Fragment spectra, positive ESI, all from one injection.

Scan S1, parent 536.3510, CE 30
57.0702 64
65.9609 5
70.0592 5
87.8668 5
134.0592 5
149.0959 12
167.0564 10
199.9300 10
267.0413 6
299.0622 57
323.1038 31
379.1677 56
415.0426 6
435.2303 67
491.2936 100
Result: Mass differences fit C2H7N to 491.2936. Low-mass fragments fit 167.0564 C6H7N4O2+, 57.0702 C4H9+. RT = 0.9 min

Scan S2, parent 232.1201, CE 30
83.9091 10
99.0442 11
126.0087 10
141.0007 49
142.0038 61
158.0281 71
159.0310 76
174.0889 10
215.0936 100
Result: Mass differences fit NH3 to 215.0936. Low-mass fragments fit 99.0442 C5H7O2+. RT = 1.0 min

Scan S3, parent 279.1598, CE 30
57.0702 18 C4H9+
149.0237 100 C8H5O3+
163.0393 4
167.0346 3
205.0864 2
Result: [M+H]+ of C16H22O4; a weak lead is Dibutyl phthalate, CCCCOC(=O)c1ccccc1C(=O)OCCCC or something close to it. RT = 1.0 min.
Structure candidates for C16H22O4 [M+H]+, most likely first: Dibutyl phthalate, CCCCOC(=O)c1ccccc1C(=O)OCCCC (0.52); Diisobutyl phthalate, CC(C)COC(=O)c1ccccc1C(=O)OCC(C)C (0.15); none of these (0.33)

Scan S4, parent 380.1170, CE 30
69.0701 18 C5H9+
84.0810 13 C5H10N+
86.0966 26 C5H12N+
112.0759 94 C6H10NO+
123.0438 1
131.0492 5 C9H7O+
138.0916 3
141.0699 7 C11H9+
149.0600 9 C9H9O2+
152.1073 4
164.1075 8 C10H14NO+
169.0652 38 C12H9O+
173.0602 12 C11H9O2+
187.0757 26 C12H11O2+
197.0602 18 C13H9O2+
214.0630 4
215.0707 100 C13H11O3+
295.0288 6 C13H11O6S+
299.1531 1
300.1601 99 C18H22NO3+
380.1170 73 precursor
Result: Likely formula C18H21NO6S ([M+H]+, ion C18H22NO6S+). RT = 1.0 min.
Structure candidates for C18H21NO6S [M+H]+, most likely first: O=C(C=CC=CC=Cc1ccc(OS(=O)(=O)O)c(O)c1)N1CCCCC1 (in silico) (0.05); O=C(C=CC=CC=Cc1ccc(O)c(OS(=O)(=O)O)c1)N1CCCCC1 (in silico) (0.05); none of these (0.90)

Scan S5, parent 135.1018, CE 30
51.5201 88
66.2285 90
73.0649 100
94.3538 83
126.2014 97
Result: Ion formula C6H15O3+; adduct and structure open. This scan alone may not settle the call. Some main peaks are unassigned, so the spectrum may be mixed. RT = 0.9 min

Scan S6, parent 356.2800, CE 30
91.0575 10
95.8733 2
118.0774 3
161.0965 62 C11H13O+
175.1128 3
176.1195 17 C12H16O+•
177.0910 35 C11H13O2+
249.1857 100
286.0115 3
Result: Likely formula C20H34O4 ([M+NH4]+, ion C20H38NO4+). RT = 1.0 min.
Structure candidates for C20H34O4 [M+NH4]+, most likely first: 1,4-bis(2-tert-butylperoxypropan-2-yl)benzene, CC(C)(C)OOC(C)(C)c1ccc(C(C)(C)OOC(C)(C)C)cc1 (0.37); 1,3-bis(2-tert-butylperoxypropan-2-yl)benzene, CC(C)(C)OOC(C)(C)c1cccc(C(C)(C)OOC(C)(C)C)c1 (0.20); 1,4-bis(2-butylperoxypropan-2-yl)benzene, CCCCOOC(C)(C)c1ccc(C(C)(C)OOCCCC)cc1 (0.03); none of these (0.40)

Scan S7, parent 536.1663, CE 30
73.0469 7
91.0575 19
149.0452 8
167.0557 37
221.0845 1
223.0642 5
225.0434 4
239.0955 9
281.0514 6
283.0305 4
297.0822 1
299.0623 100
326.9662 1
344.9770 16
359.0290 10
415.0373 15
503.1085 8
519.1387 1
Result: Reads as siloxane background ion. RT = 0.9 min

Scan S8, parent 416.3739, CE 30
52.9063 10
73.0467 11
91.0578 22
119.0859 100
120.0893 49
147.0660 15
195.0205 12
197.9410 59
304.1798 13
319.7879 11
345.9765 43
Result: Low-mass fragments fit 147.0660 C6H11O4+, 119.0859 C9H11+. RT = 1.0 min

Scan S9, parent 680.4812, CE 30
55.0272 3
55.0307 1
57.0702 7 C4H9+ (piece *C(C)(C)C)
327.0782 5 C18H16O4P+
383.1412 19 C22H24O4P+
439.2038 49 C26H32O4P+
495.2664 100 C30H40O4P+
551.3292 52 C34H48O4P+
607.3921 47 C38H56O4P+
663.4548 45 C42H64O4P+
Result: [M+NH4]+ of C42H63O4P, probably Tris(2,4-di-tert-butylphenyl)phosphate, CC(C)(C)c1ccc(OP(=O)(Oc2ccc(C(C)(C)C)cc2C(C)(C)C)Oc2ccc(C(C)(C)C)cc2C(C)(C)C)c(C(C)(C)C)c1. RT = 0.9 min.
Structure candidates for C42H63O4P [M+NH4]+, most likely first: Tris(2,4-di-tert-butylphenyl)phosphate, CC(C)(C)c1ccc(OP(=O)(Oc2ccc(C(C)(C)C)cc2C(C)(C)C)Oc2ccc(C(C)(C)C)cc2C(C)(C)C)c(C(C)(C)C)c1 (0.85); none of these (0.15)

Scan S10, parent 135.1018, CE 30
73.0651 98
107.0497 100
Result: Ion formula C6H15O3+; adduct and structure open. This scan alone may not settle the call. RT = 1.0 min

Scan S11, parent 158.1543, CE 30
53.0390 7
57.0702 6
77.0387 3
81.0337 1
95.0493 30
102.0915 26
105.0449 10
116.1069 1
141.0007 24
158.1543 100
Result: Likely formula C9H19NO ([M+H]+, ion C9H20NO+). RT = 1.0 min

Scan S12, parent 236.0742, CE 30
53.1243 5
59.7639 6
95.0493 11 C6H7O+
141.0009 22 C6H5O2S+ (piece *S(=O)(=O)c1ccccc1)
199.5591 11
200.4834 5
210.7021 6
219.0479 100 C12H11O2S+
Result: [M+NH4]+ of C12H10O2S, probably Diphenylsulfone, O=S(=O)(c1ccccc1)c1ccccc1. This scan alone may not settle the call. RT = 0.8 min.
Structure candidates for C12H10O2S [M+NH4]+, most likely first: Diphenylsulfone, O=S(=O)(c1ccccc1)c1ccccc1 (0.89); none of these (0.11)

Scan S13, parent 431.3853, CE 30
55.0546 15 C4H7+
67.0545 45 C5H7+
69.0702 10 C5H9+
81.0701 94 C6H9+
83.0855 40 C6H11+
93.0698 32 C7H9+
95.0857 100 C7H11+
97.1013 27 C7H13+
107.0855 48 C8H11+
109.1011 30 C8H13+
111.0808 15 C7H11O+
121.1016 13 C9H13+
131.0860 14 C10H11+
147.1166 12 C11H15+
149.1330 12 C11H17+
163.1485 50 C12H19+
173.1329 42 C13H17+
175.1481 35 C13H19+
193.1595 13 C13H21O+
209.1774 15
226.1793 17
228.1976 63
Result: Best ion formula, uncertain: C24H51N2O4+. This scan alone may not settle the call. RT = 1.1 min

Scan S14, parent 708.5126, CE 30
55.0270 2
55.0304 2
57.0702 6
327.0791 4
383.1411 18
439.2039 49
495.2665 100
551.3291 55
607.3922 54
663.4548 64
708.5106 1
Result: Candidate ion formulas, none certain: C44H71NO4P+ 0.10. Mass differences fit C2H7N to 663.4548. Low-mass fragments fit 57.0702 C4H9+. RT = 0.9 min

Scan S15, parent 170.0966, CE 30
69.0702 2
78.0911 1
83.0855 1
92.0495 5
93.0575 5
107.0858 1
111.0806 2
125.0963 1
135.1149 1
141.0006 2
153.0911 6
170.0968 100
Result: Ion formula C12H12N+; adduct and structure open. RT = 0.9 min

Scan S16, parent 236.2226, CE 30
55.0546 28 C4H7+
57.0703 37 C4H9+ (piece *CCCC)
59.0492 3
73.0651 3
74.9960 2
83.0855 14 C6H11+
89.0599 100
101.0964 57 C6H13O+ (piece *CCOCCCC)
107.0705 29 C4H11O3+
141.0007 9
145.1228 39
163.1331 31 C8H19O3+ (piece *OCCOCCOCCCC)
200.0015 4
219.0479 33
219.1962 44 C12H27O3+
224.0496 2
Result: [M+NH4]+ of C12H26O3, probably 1-[2-(2-butoxyethoxy)ethoxy]butane, CCCCOCCOCCOCCCC. RT = 1.0 min.
Structure candidates for C12H26O3 [M+NH4]+, most likely first: 1-[2-(2-butoxyethoxy)ethoxy]butane, CCCCOCCOCCOCCCC (0.78); none of these (0.22)

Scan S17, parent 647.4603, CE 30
57.0702 15 C4H9+
71.9367 3
71.9418 1
91.0543 1 C7H7+
147.1171 12 C11H15+
161.1327 1 C12H17+
161.8573 1
189.1637 3 C14H21+
235.0523 5 C12H12O3P+
291.1150 12 C16H20O3P+
329.1679 1
347.1775 14 C20H28O3P+
347.2252 1
367.1476 1 C22H24O3P+
385.2310 3
403.2382 2
423.2087 1
441.2924 14
535.3346 1 C34H48O3P+
591.3960 3 C38H56O3P+
647.4600 100 precursor
Result: Tentatively Irgafos 168, CC(C)(C)c1ccc(OP(Oc2ccc(C(C)(C)C)cc2C(C)(C)C)Oc2ccc(C(C)(C)C)cc2C(C)(C)C)c(C(C)(C)C)c1 (C42H63O3P, [M+H]+). RT = 0.9 min.
Structure candidates for C42H63O3P [M+H]+, most likely first: Irgafos 168, CC(C)(C)c1ccc(OP(Oc2ccc(C(C)(C)C)cc2C(C)(C)C)Oc2ccc(C(C)(C)C)cc2C(C)(C)C)c(C(C)(C)C)c1 (0.61); tris(3,5-ditert-butylphenyl) phosphite, CC(C)(C)c1cc(OP(Oc2cc(C(C)(C)C)cc(C(C)(C)C)c2)Oc2cc(C(C)(C)C)cc(C(C)(C)C)c2)cc(C(C)(C)C)c1 (0.04); none of these (0.35)

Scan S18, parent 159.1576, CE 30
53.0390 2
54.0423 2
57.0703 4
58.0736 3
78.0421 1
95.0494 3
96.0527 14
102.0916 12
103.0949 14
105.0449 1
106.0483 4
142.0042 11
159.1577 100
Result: Best ion formula, uncertain: C9H20NO+. The selected precursor is its M+1 isotope peak. RT = 1.1 min

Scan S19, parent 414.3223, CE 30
57.0702 16 C4H9+
71.0857 36 C5H11+
85.1014 20 C6H13+
89.0599 41
93.0704 4
121.0651 47 C8H9O+
127.1485 2
133.0862 23
147.0801 4
165.0914 34 C10H13O2+
177.1127 6
183.1020 4
209.1175 11 C12H17O3+
227.1279 2
247.2059 7
271.1199 1
271.1546 100 C14H23O5+
291.2325 6
397.2958 13 C23H41O5+
Result: Likely formula C23H40O5 ([M+NH4]+, ion C23H44NO5+). RT = 1.1 min.
Structure candidates for C23H40O5 [M+NH4]+, most likely first: CCCCCCC(C)(C)c1ccc(OCCOCCOCCOCCO)cc1 (0.30); none of these (0.70)

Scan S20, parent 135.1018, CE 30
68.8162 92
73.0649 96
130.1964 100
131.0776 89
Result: Ion formula C6H15O3+; adduct and structure open. This scan alone may not settle the call. RT = 0.9 min

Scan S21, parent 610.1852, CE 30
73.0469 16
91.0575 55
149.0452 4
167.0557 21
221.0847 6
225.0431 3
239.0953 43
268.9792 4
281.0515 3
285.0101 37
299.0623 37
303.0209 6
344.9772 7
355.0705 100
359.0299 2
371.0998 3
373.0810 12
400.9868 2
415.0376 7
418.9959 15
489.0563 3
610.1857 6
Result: Reads as siloxane background ion. RT = 0.9 min

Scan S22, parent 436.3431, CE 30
71.0856 18 C5H11+
149.0239 100 C8H5O3+
162.0557 8 C9H8NO2+
167.0331 28
Result: Likely formula C26H42O4 ([M+NH4]+, ion C26H46NO4+). RT = 1.0 min.
Structure candidates for C26H42O4 [M+NH4]+, most likely first: Dinonyl phthalate, CCCCCCCCCOC(=O)c1ccccc1C(=O)OCCCCCCCCC (0.11); Octyl decyl phthalate, CCCCCCCCCCOC(=O)c1ccccc1C(=O)OCCCCCCCC (0.05); 1-O-heptyl 2-O-undecyl benzene-1,2-dicarboxylate, CCCCCCCCCCCOC(=O)c1ccccc1C(=O)OCCCCCCC (0.04); bis(2-ethylheptyl) benzene-1,2-dicarboxylate, CCCCCC(CC)COC(=O)c1ccccc1C(=O)OCC(CC)CCCCC (0.03); none of these (0.77)

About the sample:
Species: Homo sapiens
Instrument: Thermo Q Exactive Plus Orbitrap
Material: jejunum lumen supernatant
Method: HILIC, positive mode
Time: time point 11
Sample metadata: factor: Time point 11
Dataset: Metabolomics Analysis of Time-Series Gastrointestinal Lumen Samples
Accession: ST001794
